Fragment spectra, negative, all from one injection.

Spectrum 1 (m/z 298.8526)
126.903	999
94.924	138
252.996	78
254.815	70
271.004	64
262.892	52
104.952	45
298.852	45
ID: Reads as inorganic or metal-containing ion. The spectrum may be mixed. It comes off at 18.2 min. Collision energy 25.

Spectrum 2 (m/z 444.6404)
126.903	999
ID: Reads as inorganic or metal-containing ion. It comes off at 18.2 min. Collision energy 25.

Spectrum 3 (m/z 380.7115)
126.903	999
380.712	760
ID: Reads as inorganic or metal-containing ion. It comes off at 18.2 min. Collision energy 25.

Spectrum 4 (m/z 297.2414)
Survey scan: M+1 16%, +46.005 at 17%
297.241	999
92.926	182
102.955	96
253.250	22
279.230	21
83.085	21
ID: Best ion formula, uncertain: C18H33O3-. It comes off at 18.2 min. Collision energy 25.

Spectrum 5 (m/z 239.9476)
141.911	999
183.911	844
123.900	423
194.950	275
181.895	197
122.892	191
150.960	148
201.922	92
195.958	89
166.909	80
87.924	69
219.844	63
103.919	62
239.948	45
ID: Reads as inorganic or metal-containing ion. It comes off at 18.2 min. Collision energy 25.

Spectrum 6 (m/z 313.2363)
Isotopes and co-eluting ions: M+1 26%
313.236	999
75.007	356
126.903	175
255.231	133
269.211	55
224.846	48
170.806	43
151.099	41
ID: Best ion formula, uncertain: C18H33O4-. This scan alone may not settle the call. It comes off at 18.2 min. Collision energy 25.

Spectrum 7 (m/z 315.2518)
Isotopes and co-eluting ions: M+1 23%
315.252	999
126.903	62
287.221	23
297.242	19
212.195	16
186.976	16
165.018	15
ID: Best ion formula, uncertain: C18H35O4-. This scan alone may not settle the call. It comes off at 18.2 min. Collision energy 25.

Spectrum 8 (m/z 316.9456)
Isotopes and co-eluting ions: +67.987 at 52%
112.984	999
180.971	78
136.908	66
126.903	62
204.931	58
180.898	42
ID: Reads as inorganic or metal-containing ion. It comes off at 18.2 min. Collision energy 25.

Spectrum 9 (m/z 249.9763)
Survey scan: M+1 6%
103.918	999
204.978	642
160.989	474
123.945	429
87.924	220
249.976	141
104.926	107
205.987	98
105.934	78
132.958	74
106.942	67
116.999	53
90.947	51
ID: Reads as inorganic or metal-containing ion. It comes off at 18.2 min. Collision energy 25.

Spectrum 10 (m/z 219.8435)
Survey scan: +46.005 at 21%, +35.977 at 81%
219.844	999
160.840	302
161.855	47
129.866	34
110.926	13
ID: Reads as inorganic or metal-containing ion. This scan alone may not settle the call. It comes off at 18.2 min. Collision energy 25.

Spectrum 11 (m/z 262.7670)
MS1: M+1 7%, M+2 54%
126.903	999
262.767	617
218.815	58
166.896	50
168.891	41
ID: Reads as inorganic or metal-containing ion. It comes off at 18.2 min. Collision energy 25.

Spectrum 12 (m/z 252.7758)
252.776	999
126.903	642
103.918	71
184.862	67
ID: Reads as inorganic or metal-containing ion. It comes off at 18.2 min. Collision energy 25.

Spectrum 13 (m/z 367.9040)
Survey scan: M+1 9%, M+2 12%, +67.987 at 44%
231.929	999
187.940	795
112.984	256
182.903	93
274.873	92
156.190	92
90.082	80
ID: Reads as inorganic or metal-containing ion. It comes off at 18.2 min. Collision energy 25.

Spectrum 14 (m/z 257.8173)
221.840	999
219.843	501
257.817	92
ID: Reads as inorganic or metal-containing ion. It comes off at 18.2 min. Collision energy 25.

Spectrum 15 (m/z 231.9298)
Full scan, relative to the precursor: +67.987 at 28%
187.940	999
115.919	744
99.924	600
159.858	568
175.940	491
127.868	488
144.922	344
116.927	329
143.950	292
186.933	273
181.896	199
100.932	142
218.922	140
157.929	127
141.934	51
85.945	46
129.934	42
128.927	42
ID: Reads as inorganic or metal-containing ion. It comes off at 18.3 min. Collision energy 25.

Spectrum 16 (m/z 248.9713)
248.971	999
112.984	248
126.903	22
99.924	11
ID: Reads as inorganic or metal-containing ion. It comes off at 18.3 min. Collision energy 25.

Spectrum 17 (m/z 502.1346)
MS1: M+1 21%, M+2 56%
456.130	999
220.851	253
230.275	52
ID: Tentative formulas, best first: C24H25ClN3O7- 0.09. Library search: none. It comes off at 18.3 min. Collision energy 25.

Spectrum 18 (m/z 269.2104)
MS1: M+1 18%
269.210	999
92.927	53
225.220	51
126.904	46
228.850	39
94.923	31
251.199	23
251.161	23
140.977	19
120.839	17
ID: Best ion formula, uncertain: C16H29O3-. It comes off at 18.3 min. Collision energy 25.

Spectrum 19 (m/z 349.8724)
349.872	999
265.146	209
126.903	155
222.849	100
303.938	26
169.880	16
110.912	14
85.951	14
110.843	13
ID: Reads as inorganic or metal-containing ion. It comes off at 18.3 min. Collision energy 25.

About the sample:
Sample origin: Mus musculus
Acquired on: Thermo Q Exactive Plus Orbitrap
Study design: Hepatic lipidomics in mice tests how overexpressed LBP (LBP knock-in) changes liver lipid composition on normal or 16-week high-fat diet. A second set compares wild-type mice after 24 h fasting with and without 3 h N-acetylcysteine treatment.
Method: negative mode, reversed phase C18
Material: liver
Time: 16 weeks
Treatment: normal diet
Genotype: LBP overexpression knock-in (LBP KI/KI)
Study: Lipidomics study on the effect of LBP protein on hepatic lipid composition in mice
